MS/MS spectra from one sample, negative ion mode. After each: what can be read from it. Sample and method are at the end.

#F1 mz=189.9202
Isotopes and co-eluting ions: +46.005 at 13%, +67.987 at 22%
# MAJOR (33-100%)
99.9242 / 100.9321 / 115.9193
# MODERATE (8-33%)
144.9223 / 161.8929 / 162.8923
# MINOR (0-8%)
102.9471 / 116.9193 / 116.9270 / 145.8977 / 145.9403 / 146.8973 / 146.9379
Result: Reads as inorganic or metal-containing ion. Retention 38.8 min. CE 21.5.

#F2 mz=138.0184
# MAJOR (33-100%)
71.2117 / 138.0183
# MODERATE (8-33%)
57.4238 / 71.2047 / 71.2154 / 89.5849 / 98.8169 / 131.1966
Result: Reads as inorganic or metal-containing ion. A better scan would help confirm this. Retention 38.8 min. CE 21.5.

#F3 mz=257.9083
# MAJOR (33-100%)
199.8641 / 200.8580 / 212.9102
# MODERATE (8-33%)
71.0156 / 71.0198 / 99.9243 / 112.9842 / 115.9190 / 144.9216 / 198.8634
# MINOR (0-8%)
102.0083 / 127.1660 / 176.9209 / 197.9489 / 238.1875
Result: Reads as inorganic or metal-containing ion. Retention 38.8 min. CE 21.5.

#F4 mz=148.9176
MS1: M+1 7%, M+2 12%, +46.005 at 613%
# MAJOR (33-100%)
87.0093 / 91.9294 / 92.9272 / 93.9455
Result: Reads as inorganic or metal-containing ion. Retention 38.8 min. CE 21.5.

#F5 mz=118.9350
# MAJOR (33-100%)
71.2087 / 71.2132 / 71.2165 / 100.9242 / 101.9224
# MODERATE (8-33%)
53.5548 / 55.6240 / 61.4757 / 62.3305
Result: Reads as inorganic or metal-containing ion. A better scan would help confirm this. The spectrum may be mixed. Retention 38.8 min. CE 21.5.

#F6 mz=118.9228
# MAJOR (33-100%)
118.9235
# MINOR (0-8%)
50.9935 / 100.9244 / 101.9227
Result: Reads as inorganic or metal-containing ion. A better scan would help confirm this. The spectrum may be mixed. Retention 38.8 min. CE 21.5.

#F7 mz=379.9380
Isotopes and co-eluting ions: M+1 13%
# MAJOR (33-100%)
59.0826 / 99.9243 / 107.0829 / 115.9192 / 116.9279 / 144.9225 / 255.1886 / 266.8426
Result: Reads as inorganic or metal-containing ion. Retention 38.8 min. CE 21.5.

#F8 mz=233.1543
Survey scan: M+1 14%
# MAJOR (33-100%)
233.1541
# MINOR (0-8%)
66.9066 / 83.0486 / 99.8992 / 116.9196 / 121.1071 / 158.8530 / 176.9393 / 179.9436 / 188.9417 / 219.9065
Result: Reads as inorganic or metal-containing ion. A better scan would help confirm this. Retention 38.8 min. CE 21.5.

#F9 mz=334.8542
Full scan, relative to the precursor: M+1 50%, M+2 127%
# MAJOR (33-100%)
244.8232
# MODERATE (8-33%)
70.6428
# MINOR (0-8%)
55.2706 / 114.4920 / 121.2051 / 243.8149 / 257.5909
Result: Reads as inorganic or metal-containing ion. A better scan would help confirm this. Retention 38.9 min. CE 21.5.

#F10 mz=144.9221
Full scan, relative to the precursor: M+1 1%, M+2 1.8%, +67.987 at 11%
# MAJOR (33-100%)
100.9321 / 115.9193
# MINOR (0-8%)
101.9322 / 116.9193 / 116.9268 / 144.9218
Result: Reads as inorganic or metal-containing ion. Retention 38.9 min. CE 21.5.

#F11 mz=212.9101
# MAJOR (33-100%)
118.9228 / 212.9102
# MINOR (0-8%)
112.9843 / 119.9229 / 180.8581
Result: Reads as inorganic or metal-containing ion. Retention 38.9 min. CE 21.5.

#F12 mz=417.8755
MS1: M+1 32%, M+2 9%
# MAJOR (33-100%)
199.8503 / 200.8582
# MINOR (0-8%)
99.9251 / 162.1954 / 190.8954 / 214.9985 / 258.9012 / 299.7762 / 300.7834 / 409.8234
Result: Reads as inorganic or metal-containing ion. Retention 38.9 min. CE 21.5.

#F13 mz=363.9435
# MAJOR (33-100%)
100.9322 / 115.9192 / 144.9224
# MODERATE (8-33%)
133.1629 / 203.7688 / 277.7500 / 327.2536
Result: Reads as inorganic or metal-containing ion. A better scan would help confirm this. Retention 38.9 min. CE 21.5.

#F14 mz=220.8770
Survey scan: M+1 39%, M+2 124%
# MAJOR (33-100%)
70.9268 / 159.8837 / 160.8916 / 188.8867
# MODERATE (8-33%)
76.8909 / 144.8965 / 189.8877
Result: Reads as inorganic or metal-containing ion. Retention 38.9 min. CE 21.5.

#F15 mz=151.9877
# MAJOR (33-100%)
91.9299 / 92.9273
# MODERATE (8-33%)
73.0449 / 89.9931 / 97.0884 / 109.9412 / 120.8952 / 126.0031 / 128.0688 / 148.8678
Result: Reads as inorganic or metal-containing ion. Retention 39.0 min. CE 21.5.

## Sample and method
Organism or sample type: Solanum lycopersicum
MS platform: Thermo Q Exactive Plus Orbitrap
Preparation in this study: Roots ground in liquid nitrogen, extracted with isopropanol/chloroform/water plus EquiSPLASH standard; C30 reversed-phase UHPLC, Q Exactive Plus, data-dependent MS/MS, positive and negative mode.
Material: roots
Strain: Moneymaker
Extract: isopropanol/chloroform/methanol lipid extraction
Treatment: hypoxia (48 h waterlogging)
Method: C30 reversed phase, negative mode
Dataset: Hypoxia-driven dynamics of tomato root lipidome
